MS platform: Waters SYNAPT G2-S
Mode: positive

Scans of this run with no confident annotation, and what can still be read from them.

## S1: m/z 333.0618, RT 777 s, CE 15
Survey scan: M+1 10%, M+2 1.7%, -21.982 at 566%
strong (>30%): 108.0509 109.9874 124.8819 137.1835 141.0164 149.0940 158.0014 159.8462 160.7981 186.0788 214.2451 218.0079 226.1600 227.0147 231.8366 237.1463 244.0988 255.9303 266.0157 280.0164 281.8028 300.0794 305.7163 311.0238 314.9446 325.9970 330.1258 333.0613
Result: Ion formula C12H14N4NaO4S+; adduct and structure open. This ion alone may not settle the call. Much of the strong signal is not assigned to this ion.

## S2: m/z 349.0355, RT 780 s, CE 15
strong (>30%): 105.0708 [C8H9+] 125.0199 154.9687 [C3H4KN2OS+ (C9H10N2O3 lost)] 160.0513 200.9860 216.8312 224.0117 255.9178 271.0237 [C10H8KN4O3+ (C2H6OS lost)]
Result: Tentative composition C12H14KN4O4S+. This ion alone may not settle the call. (p = 0.61)

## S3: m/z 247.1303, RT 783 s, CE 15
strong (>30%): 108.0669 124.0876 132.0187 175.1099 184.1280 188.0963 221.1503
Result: Tentative composition C13H20NaO3+. This ion alone may not settle the call. The spectrum may be mixed.

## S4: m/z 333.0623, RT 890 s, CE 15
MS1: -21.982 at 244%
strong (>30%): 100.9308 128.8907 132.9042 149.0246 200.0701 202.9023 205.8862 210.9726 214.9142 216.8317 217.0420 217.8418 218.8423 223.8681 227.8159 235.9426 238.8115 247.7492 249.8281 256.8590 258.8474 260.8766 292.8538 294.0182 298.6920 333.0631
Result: Tentative composition C12H14N4NaO4S+. This ion alone may not settle the call. Much of the strong signal is not assigned to this ion.

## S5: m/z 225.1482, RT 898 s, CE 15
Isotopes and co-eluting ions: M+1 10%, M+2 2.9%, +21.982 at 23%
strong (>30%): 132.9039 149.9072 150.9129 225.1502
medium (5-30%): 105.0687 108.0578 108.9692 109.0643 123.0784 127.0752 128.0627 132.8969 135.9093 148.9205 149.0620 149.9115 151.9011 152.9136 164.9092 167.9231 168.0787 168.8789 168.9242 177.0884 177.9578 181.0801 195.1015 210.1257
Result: Tentative composition C13H21O3+. This spectrum alone may not be enough to confirm it. Much of the strong signal is not assigned to this ion.
